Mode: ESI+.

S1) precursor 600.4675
> 480.8318 6
> 378.2618 6
> 311.1309 6
> 302.7984 5
> 302.7816 6
> 264.2677 6
> 250.2525 100 (C17H32N+)
> 244.2176 5
> 133.0858 15 (C6H13O3+)
> 89.0602 8 (C4H9O2+)
Best ion formula, uncertain: C30H66NO10+. Confidence 0.61. The spectrum may be mixed. Retention time: 17.5 min. CE 30.

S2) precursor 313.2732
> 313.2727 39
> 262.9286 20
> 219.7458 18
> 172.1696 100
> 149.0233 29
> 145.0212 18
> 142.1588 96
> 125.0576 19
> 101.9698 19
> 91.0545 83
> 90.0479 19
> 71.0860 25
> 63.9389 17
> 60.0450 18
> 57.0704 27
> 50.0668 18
No annotation. The spectrum may be mixed. Retention time: 17.5 min. CE 30.

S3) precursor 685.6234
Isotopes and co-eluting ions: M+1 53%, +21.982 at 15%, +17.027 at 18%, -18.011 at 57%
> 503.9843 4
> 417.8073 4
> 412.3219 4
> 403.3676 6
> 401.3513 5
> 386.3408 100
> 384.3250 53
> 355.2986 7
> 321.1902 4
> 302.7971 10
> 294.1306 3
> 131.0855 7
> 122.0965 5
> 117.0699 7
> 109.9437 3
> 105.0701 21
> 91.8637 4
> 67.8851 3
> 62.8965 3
Ranked ion formulas (unconfirmed): C42H86O4P+, score 0.09. Retention time: 17.5 min. CE 30.

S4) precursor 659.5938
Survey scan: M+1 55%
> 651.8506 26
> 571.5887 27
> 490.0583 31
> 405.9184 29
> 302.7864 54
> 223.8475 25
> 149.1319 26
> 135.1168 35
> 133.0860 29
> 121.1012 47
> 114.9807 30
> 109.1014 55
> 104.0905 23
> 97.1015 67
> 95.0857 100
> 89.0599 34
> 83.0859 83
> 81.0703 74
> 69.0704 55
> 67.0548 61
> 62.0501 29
No annotation. Retention time: 17.5 min. CE 30.

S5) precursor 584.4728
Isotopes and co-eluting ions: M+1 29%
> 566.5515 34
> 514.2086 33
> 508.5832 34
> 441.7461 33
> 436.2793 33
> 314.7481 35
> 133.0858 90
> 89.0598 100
Best ion formula, uncertain: C30H66NO9+. Some main peaks are unassigned, so the spectrum may be mixed. Retention time: 17.5 min. CE 30.

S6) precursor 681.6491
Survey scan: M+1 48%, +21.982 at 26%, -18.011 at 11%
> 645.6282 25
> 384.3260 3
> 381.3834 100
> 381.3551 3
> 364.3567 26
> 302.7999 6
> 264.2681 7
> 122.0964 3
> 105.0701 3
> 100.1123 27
Ion formula C42H85N2O4+; adduct and structure open. Retention time: 17.5 min. CE 30.

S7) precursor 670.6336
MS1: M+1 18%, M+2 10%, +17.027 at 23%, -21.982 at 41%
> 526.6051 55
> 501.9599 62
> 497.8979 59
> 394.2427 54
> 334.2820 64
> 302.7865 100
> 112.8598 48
Likely inorganic or metal-containing ion. Confidence 0.65. Retention time: 17.6 min. CE 30.

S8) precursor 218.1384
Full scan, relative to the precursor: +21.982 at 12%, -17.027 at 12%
> 201.1118 30 (C10H17O4+ loss of NH3)
> 198.0100 16
> 183.1012 49 (C10H15O3+ loss of H2O + NH3)
> 171.2002 19
> 159.0647 23 (C7H11O4+ loss of C3H9N)
> 151.0752 100 (C9H11O2+ loss of CH9NO2)
> 123.0804 19 (C8H11O+ loss of C2H9NO3)
> 113.1288 15
> 113.1241 20
> 80.0748 17
> 65.8964 16
> 62.9823 19
Best ion formula, uncertain: C10H20NO4+. The call may need more than this one scan. Confidence 0.79. Retention time: 17.5 min. CE 30.

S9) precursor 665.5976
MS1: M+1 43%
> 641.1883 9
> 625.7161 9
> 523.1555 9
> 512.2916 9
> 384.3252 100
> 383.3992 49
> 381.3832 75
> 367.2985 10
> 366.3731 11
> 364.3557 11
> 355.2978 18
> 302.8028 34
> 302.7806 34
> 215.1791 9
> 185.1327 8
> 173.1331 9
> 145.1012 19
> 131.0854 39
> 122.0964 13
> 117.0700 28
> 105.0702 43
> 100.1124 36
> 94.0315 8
Not annotated. Retention time: 17.5 min. CE 30.

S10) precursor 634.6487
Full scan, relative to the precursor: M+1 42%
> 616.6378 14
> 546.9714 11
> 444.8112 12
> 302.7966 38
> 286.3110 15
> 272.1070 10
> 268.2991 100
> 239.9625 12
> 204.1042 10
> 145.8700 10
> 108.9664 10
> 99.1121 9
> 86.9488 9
Best ion formula, uncertain: C42H84NO2+. Retention time: 17.5 min. CE 30.

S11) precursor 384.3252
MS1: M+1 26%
> 384.3272 78 (precursor)
> 361.6620 21
> 355.2987 20
> 326.0739 20
> 302.7929 28
> 276.9524 19
> 153.8562 18
> 146.9329 20
> 131.0856 44 (C10H11+)
> 117.0698 50 (C9H9+)
> 105.0701 100 (C8H9+)
> 62.0072 22
Ion formula C26H42NO+; adduct and structure open. This scan alone may not settle the call. Confidence 0.93. Retention time: 17.6 min. CE 30.

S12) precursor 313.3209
> 313.3202 71 (precursor)
> 302.7899 23
> 299.2410 16
> 172.1693 100 (C10H22NO+ loss of C9H19N)
> 163.8680 15
> 149.0231 15
> 142.1592 69 (C9H20N+ loss of C10H21NO)
> 91.0544 50 (C7H7+)
> 57.0704 21 (C4H9+)
Ion C19H41N2O+, likely [M+H]+ of C19H40N2O; structure open. Confidence 0.85. The spectrum may be mixed. Retention time: 17.5 min. CE 30.

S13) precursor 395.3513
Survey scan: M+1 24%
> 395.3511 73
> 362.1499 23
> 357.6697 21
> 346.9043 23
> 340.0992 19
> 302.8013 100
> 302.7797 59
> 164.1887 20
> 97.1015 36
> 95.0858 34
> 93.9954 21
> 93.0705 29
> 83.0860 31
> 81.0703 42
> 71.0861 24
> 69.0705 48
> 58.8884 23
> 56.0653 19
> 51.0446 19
No annotation. Retention time: 17.5 min. CE 30.

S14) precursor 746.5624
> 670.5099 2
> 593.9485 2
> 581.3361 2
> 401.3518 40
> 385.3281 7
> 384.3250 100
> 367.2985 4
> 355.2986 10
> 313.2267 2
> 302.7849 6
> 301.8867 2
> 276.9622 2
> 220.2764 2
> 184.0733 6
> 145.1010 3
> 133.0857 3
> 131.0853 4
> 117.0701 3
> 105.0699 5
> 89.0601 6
No confident match or formula. The spectrum may be mixed. Retention time: 17.6 min. CE 30.

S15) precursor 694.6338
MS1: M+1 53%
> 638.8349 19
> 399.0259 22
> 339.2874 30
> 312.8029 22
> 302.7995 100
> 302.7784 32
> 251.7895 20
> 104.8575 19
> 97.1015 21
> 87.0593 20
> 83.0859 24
Best ion formula, uncertain: C43H84NO5+. Some main peaks are unassigned, so the spectrum may be mixed. Retention time: 17.5 min. CE 30.

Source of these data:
Instrument: Thermo Q Exactive HF-X Orbitrap
Sample metadata: method: data-dependent MS2, positive mode; run type: pooled QC; chromatography: Reversed phase; Thermo Accucore C30 (150 x 2.1mm,2.6um); material: Hep3B Cells
Study: Hep3B PNPLA3 wild type and PNPLA3(I148M) lipidomics
Accession: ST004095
